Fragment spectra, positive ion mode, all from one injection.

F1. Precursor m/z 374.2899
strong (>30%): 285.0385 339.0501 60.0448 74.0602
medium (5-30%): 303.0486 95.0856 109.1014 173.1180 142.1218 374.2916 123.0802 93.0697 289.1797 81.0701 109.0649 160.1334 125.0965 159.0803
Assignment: Likely formula C20H39NO5 ([M+H]+, ion C20H40NO5+). A better scan would help confirm this. RT = 188 s.
Peak formulas, by exact mass: 60.0448 C2H6NO+; 74.0602 C3H8NO+; 81.0701 C6H9+; 93.0697 C7H9+; 95.0856 C7H11+; 109.0649 C7H9O+; 109.1014 C8H13+; 123.0802 C8H11O+; 125.0965 C8H13O+; 142.1218 C8H16NO+; 159.0803 C11H11O+; 160.1334 C8H18NO2+; 173.1180 C9H17O3+; 374.2916 precursor

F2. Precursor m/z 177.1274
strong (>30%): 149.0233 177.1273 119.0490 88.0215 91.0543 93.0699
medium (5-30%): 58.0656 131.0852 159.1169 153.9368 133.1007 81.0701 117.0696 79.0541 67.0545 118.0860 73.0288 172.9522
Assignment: Best ion formula, uncertain: C12H17O+. RT = 215 s.
Ranked candidates for C12H16O [M+H]+: 3,3a,4,6,7,8,8a,8b-octahydro-2H-as-indacen-1-one, O=C1CCC2CC=C3CCCC3C12: 5%; 8-methylidenetricyclo[3.3.3.01,5]undecan-2-one, C=C1CCC23CCCC12C(=O)CC3: 4%; 2,3,6,7,8,9-hexahydro-1H-cyclopenta[9]annulen-10-one, O=C1CCCCC=CC2=C1CCC2: 4%; 3,3a,4,5,6,7,8,8b-octahydro-1H-cyclopenta[a]inden-2-one, O=C1CC2CC3=C(CCCC3)C2C1: 3%; none of these: 84%
Peak formulas, by exact mass: 67.0545 C5H7+; 79.0541 C6H7+; 81.0701 C6H9+; 91.0543 C7H7+; 93.0699 C7H9+; 117.0696 C9H9+; 119.0490 C8H7O+; 131.0852 C10H11+; 133.1007 C10H13+; 159.1169 C12H15+; 177.1273 precursor

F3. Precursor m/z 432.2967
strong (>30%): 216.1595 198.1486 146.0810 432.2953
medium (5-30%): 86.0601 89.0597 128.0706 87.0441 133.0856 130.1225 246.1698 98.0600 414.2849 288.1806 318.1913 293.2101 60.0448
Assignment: Best ion formula, uncertain: C22H42NO7+. RT = 158 s.
Peak formulas, by exact mass: 60.0448 C2H6NO+; 86.0601 C4H8NO+; 87.0441 C4H7O2+; 89.0597 C4H9O2+; 98.0600 C5H8NO+; 128.0706 C6H10NO2+; 130.1225 C7H16NO+; 133.0856 C6H13O3+; 146.0810 C6H12NO3+; 198.1486 C11H20NO2+; 216.1595 C11H22NO3+; 246.1698 C12H24NO4+; 288.1806 C14H26NO5+; 318.1913 C15H28NO6+; 414.2849 C22H40NO6+; 432.2953 precursor

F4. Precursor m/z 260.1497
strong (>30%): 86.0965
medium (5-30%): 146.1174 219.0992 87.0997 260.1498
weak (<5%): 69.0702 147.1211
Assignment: Likely formula C12H21NO5 ([M+H]+, ion C12H22NO5+). A better scan would help confirm this. RT = 132 s.
Ranked candidates for C12H21NO5 [M+H]+: CC(NC(=O)CCCCCCCC(=O)O)C(=O)O (in silico): 16%; none of these: 84%
Peak formulas, by exact mass: 69.0702 C5H9+; 86.0965 C5H12N+; 146.1174 C7H16NO2+; 260.1498 precursor

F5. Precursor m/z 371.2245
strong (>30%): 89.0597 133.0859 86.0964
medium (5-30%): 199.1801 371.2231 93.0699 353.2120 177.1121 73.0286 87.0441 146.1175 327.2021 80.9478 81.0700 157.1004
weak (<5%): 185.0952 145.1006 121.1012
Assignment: Best ion formula, uncertain: C19H32NO6+. The selected precursor is its M+1 isotope peak. RT = 160 s

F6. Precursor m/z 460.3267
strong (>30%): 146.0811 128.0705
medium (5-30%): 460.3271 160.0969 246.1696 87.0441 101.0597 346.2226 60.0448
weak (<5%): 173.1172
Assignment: Best ion formula, uncertain: C24H46NO7+. A better scan would help confirm this. RT = 196 s.
Peak formulas, by exact mass: 60.0448 C2H6NO+; 87.0441 C4H7O2+; 101.0597 C5H9O2+; 128.0705 C6H10NO2+; 146.0811 C6H12NO3+; 160.0969 C7H14NO3+; 173.1172 C9H17O3+; 246.1696 C12H24NO4+; 346.2226 C17H32NO6+; 460.3271 precursor

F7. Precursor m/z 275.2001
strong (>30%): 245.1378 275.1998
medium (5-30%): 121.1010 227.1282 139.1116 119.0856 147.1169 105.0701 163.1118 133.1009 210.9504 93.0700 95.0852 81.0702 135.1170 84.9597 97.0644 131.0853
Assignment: Ion formula C18H27O2+; adduct and structure open. RT = 178 s

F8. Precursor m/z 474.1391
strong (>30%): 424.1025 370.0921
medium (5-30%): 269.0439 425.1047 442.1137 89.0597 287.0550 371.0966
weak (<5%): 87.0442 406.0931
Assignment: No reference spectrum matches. Formula candidates: C23H24NO10+ (91% of fragment height). Assuming C23H24NO10+: peaks explained: 442.1137 C22H20NO9+, 424.1025 C22H18NO8+, 406.0931 C22H16NO7+, 370.0921 C19H16NO7+, 287.0550 C15H11O6+, 269.0439 C15H9O5+, 89.0597 C4H9O2+, 87.0442 C4H7O2+. RT = 165 s

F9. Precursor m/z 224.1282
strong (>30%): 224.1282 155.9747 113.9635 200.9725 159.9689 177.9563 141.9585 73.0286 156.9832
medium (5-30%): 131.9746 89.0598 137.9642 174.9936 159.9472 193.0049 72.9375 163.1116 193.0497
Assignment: Ion formula C12H18NO3+; adduct and structure open. A better scan would help confirm this. Some main peaks are unassigned, so the spectrum may be mixed. RT = 155 s

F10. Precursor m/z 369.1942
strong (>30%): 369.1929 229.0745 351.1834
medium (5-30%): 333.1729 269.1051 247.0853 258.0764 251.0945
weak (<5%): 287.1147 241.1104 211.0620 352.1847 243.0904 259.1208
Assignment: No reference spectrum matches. Formula candidates: C16H33O7S+ (77% of fragment height). Neutral losses: H2O to 351.1834, 2 H2O to 333.1729. RT = 185 s

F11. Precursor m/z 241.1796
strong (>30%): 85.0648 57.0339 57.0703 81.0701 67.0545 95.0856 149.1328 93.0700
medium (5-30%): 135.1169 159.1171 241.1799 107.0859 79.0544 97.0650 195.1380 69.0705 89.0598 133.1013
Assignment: A weak lead: FA 12:2;O ethyl ester, C14H24O3, [M+H]+. RT = 219 s.
Peak formulas, by exact mass: 57.0339 C3H5O+; 57.0703 C4H9+; 67.0545 C5H7+; 69.0705 C5H9+; 79.0544 C6H7+; 81.0701 C6H9+; 85.0648 C5H9O+; 93.0700 C7H9+; 95.0856 C7H11+; 97.0650 C6H9O+; 107.0859 C8H11+; 135.1169 C10H15+; 149.1328 C11H17+; 159.1171 C12H15+; 195.1380 C12H19O2+; 241.1799 precursor

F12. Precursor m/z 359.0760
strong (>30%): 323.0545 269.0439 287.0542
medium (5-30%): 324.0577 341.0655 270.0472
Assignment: Likely formula C18H14O8 ([M+H]+, ion C18H15O8+). RT = 167 s.
Peak formulas, by exact mass: 269.0439 C15H9O5+; 287.0542 C15H11O6+; 323.0545 C18H11O6+; 341.0655 C18H13O7+

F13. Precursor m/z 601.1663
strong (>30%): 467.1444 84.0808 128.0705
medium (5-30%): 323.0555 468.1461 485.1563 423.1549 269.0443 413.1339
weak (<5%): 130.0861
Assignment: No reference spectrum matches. Formula candidates: C28H29N2O13+ (90% of fragment height). Low-mass fragments fit 84.0808 C5H10N+. RT = 145 s

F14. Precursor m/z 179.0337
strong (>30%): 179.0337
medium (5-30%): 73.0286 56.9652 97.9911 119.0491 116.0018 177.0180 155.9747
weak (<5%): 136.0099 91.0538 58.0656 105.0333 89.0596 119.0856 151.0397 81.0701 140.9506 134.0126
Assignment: Likely formula C9H6O4 ([M+H]+, ion C9H7O4+). RT = 169 s

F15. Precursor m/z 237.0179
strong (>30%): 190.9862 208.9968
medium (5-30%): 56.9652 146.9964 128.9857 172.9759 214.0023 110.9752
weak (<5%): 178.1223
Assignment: Likely inorganic or metal-containing ion. RT = 200 s

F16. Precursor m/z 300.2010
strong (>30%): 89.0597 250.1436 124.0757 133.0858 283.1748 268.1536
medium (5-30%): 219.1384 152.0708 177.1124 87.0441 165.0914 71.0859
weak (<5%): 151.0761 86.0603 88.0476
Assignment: Best ion formula, uncertain: C12H30NO7+. RT = 140 s.
Peak formulas, by exact mass: 71.0859 C5H11+; 87.0441 C4H7O2+; 89.0597 C4H9O2+; 133.0858 C6H13O3+; 151.0761 C9H11O2+; 152.0708 C8H10NO2+; 165.0914 C10H13O2+; 283.1748 C12H27O7+

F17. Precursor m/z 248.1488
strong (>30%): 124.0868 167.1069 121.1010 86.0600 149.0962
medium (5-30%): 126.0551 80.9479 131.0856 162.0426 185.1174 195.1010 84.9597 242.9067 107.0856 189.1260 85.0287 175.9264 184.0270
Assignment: Ion formula C11H22NO5+; adduct and structure open. RT = 152 s.
Peak formulas, by exact mass: 85.0287 C4H5O2+; 107.0856 C8H11+; 121.1010 C9H13+; 131.0856 C10H11+; 149.0962 C10H13O+; 167.1069 C10H15O2+; 185.1174 C10H17O3+; 195.1010 C11H15O3+

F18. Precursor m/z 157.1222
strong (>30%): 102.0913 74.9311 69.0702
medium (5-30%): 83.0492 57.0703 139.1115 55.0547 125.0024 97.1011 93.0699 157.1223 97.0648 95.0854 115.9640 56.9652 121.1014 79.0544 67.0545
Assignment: Likely formula C9H16O2 ([M+H]+, ion C9H17O2+). RT = 196 s.
Peak formulas, by exact mass: 55.0547 C4H7+; 57.0703 C4H9+; 67.0545 C5H7+; 69.0702 C5H9+; 79.0544 C6H7+; 83.0492 C5H7O+; 93.0699 C7H9+; 95.0854 C7H11+; 97.0648 C6H9O+; 97.1011 C7H13+; 121.1014 C9H13+; 139.1115 C9H15O+; 157.1223 precursor

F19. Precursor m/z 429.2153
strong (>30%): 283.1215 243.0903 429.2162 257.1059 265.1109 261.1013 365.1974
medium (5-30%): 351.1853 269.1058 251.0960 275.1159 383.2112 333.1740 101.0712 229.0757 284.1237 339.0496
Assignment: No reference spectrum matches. Formula candidates: C19H33N4O5S+ (95% of fragment height). Neutral losses: CH2O2 to 383.2112. Low-mass fragments fit 101.0712 C4H9N2O+. RT = 214 s

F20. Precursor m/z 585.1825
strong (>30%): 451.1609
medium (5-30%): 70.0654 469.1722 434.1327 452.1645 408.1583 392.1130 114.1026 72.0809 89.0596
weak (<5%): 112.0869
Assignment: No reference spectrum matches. Formula: undetermined. Low-mass fragments fit 89.0596 C4H9O2+, 72.0809 C4H10N+, 70.0654 C4H8N+. RT = 150 s

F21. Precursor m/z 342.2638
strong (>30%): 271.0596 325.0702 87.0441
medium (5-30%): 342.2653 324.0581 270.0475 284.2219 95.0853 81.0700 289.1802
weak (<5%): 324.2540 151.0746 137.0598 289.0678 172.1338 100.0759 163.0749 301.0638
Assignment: Best ion formula, uncertain: C19H36NO4+. Some main peaks are unassigned, so the spectrum may be mixed. RT = 170 s

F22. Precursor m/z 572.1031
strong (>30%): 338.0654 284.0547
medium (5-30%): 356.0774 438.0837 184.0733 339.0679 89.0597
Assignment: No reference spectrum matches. Formula candidates: C26H22NO14+ (88% of fragment height). If right, neutral C26H18O14, [M+NH4]+. Assuming C26H22NO14+: peaks explained: 438.0837 C22H16NO9+, 356.0774 C18H14NO7+, 338.0654 C18H12NO6+, 284.0547 C15H10NO5+, 89.0597 C4H9O2+. RT = 153 s

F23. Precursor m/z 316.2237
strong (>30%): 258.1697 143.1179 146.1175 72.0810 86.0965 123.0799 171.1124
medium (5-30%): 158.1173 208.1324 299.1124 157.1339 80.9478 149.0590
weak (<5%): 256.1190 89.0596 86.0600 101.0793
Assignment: Likely formula C15H29N3O4 ([M+H]+, ion C15H30N3O4+). A better scan would help confirm this. RT = 127 s.
Peak formulas, by exact mass: 72.0810 C4H10N+; 86.0600 C4H8NO+; 86.0965 C5H12N+; 123.0799 C8H11O+; 143.1179 C7H15N2O+; 146.1175 C7H16NO2+; 149.0590 C9H9O2+; 157.1339 C8H17N2O+; 158.1173 C8H16NO2+; 171.1124 C8H15N2O2+; 208.1324 C12H18NO2+; 258.1697 C13H24NO4+

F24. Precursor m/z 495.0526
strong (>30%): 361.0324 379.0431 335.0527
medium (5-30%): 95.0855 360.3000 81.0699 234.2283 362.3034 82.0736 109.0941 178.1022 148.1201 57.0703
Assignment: [M+Na]+ of C22H16O12, probably Fumarprotocetraric Acid, Cc1cc(O)c(C=O)c2c1C(=O)Oc1c(COC(=O)C=CC(=O)O)c(O)c(C(=O)O)c(C)c1O2. Likely class: Depsides and depsidones. RT = 211 s.
Ranked candidates for C22H16O12 [M+Na]+: Fumarprotocetraric Acid, Cc1cc(O)c(C=O)c2c1C(=O)Oc1c(COC(=O)C=CC(=O)O)c(O)c(C(=O)O)c(C)c1O2: 90%; Cc1cc(O)c(C=O)c2c1C(=O)Oc1c(CC(=O)OC=CC(=O)O)c(O)c(C(=O)O)c(C)c1O2: 7%; none of these: 3%
Peak formulas, by exact mass: 81.0699 C6H9+; 335.0527 C17H12NaO6+

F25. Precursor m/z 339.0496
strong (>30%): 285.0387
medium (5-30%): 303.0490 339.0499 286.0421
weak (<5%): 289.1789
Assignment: Best ion formula, uncertain: C18H11O7+. RT = 205 s.
Peak formulas, by exact mass: 285.0387 C15H9O6+; 339.0499 precursor

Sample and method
Source given for the study: environmental samples
Instrument: Q Exactive
Preparation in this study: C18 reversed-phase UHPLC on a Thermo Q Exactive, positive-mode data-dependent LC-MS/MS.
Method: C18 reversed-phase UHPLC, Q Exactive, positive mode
Study: EMP 500 Metabolomics
